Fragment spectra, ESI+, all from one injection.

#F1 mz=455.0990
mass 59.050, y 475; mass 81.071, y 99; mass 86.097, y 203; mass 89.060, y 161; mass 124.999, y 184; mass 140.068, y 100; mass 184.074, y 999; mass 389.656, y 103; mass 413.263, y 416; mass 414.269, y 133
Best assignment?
Small ions: 89.060 C4H9O2+, 86.097 C5H12N+, 81.071 C6H9+, 59.050 C3H7O+. Often a marker: 89.060 (polyethylene glycol unit); isomers are possible. No formula scored well. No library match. RT = 5.8 min

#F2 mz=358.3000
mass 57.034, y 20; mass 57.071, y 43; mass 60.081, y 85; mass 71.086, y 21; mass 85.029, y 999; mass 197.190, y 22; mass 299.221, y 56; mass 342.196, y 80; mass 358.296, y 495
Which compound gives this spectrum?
Small ions: 85.029 C4H5O2+, 60.081 C3H10N+. Often a marker: 85.029 (the acylcarnitine marker); isomers are possible. No formula scored well. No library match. RT = 5.8 min

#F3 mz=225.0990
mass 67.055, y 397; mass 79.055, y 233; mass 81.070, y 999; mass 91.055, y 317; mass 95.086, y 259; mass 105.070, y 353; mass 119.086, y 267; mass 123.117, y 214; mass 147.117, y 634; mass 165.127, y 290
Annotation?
Small ions: 119.086 C9H11+, 105.070 C8H9+, 95.086 C7H11+, 91.055 C7H7+, 81.070 C6H9+, 79.055 C6H7+, 67.055 C5H7+. Often a marker: 91.055 (benzyl or tropylium); isomers are possible. No formula scored well. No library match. RT = 5.8 min

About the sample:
Instrument: Q Exactive
Preparation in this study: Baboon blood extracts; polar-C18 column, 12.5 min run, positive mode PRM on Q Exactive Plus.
Sample metadata: method: polar-C18, positive PRM, Q Exactive Plus; run type: pooled QC
Title: Massive UTEP BB Pos PRM 04192019
MassIVE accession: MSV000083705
